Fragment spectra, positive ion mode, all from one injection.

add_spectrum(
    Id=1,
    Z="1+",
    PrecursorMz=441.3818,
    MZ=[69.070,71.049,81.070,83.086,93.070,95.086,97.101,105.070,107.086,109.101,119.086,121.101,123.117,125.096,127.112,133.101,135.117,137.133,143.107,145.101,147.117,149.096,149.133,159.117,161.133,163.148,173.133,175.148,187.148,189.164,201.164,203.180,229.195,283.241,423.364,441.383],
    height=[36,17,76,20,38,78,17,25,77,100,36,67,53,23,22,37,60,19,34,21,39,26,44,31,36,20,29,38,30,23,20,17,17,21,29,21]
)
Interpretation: Formula candidates: C29H49N2O+ (score 0.09, explains 92%). Small ions: 173.133 C13H17+, 163.148 C12H19+, 161.133 C12H17+, 159.117 C12H15+, 149.133 C11H17+, 147.117 C11H15+, 145.101 C11H13+, 137.133 C10H17+, 135.117 C10H15+, 133.101 C10H13+, 123.117 C9H15+, 121.101 C9H13+, 119.086 C9H11+, 109.101 C8H13+, 107.086 C8H11+, 105.070 C8H9+, 97.101 C7H13+, 95.086 C7H11+, 93.070 C7H9+, 83.086 C6H11+, 81.070 C6H9+, 69.070 C5H9+. It comes off at 334 s.

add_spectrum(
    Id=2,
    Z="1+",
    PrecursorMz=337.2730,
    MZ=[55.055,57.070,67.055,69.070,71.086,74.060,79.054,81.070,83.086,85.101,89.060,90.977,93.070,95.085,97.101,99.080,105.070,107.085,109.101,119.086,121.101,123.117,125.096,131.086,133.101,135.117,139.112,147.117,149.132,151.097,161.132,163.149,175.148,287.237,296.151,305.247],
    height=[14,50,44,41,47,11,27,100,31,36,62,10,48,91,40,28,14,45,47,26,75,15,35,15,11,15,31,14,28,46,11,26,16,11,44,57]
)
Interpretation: Best ion formula, uncertain: C21H37O3+. Confidence 0.78. It comes off at 333 s.
Annotated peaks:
- 305.247 C20H33O2+ (CH4O lost)
- 287.237 C20H31O+ (CH6O2 lost)
- 175.148 C13H19+
- 163.149 C12H19+
- 161.132 C12H17+
- 149.132 C11H17+
- 147.117 C11H15+
- 139.112 C9H15O+
- 135.117 C10H15+
- 133.101 C10H13+
- 131.086 C10H11+
- 125.096 C8H13O+
- 123.117 C9H15+
- 121.101 C9H13+
- 119.086 C9H11+
- 109.101 C8H13+
- 107.085 C8H11+
- 105.070 C8H9+
- 99.080 C6H11O+
- 97.101 C7H13+
- 95.085 C7H11+
- 93.070 C7H9+
- 85.101 C6H13+
- 83.086 C6H11+
- 81.070 C6H9+
- 79.054 C6H7+
- 71.086 C5H11+
- 69.070 C5H9+
- 67.055 C5H7+
- 57.070 C4H9+
- 55.055 C4H7+

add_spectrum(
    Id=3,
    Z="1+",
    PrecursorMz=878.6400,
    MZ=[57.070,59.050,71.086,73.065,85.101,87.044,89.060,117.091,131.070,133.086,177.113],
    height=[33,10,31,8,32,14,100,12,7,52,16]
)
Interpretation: [M+NH4]+ of C43H88O16; a weak lead is CCCCCCCCCCCCCOCCOCCOCCOCCOCCOCCOCCOCCOCCOCCOCCOCCOCCOCCOCCO or something close to it. Class: Organooxygen compounds. Confidence 0.51. It comes off at 329 s.
Annotated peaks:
- 177.113 C8H17O4+
- 133.086 C6H13O3+
- 131.070 C6H11O3+
- 117.091 C6H13O2+
- 89.060 C4H9O2+
- 87.044 C4H7O2+
- 85.101 C6H13+
- 73.065 C4H9O+
- 71.086 C5H11+
- 59.050 C3H7O+
- 57.070 C4H9+
Possible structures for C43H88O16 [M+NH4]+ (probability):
- CCCCCCCCCCCCCOCCOCCOCCOCCOCCOCCOCCOCCOCCOCCOCCOCCOCCOCCOCCO, p=28%
- CC(C)CCCCCCCCCCOCCOCCOCCOCCOCCOCCOCCOCCOCCOCCOCCOCCOCCOCCOCCO, p=7%
- other, p=65%

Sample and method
Species: Rattus norvegicus
Mass spectrometer: Q Exactive
Sample: material: feces
Study: ONR RatStudy
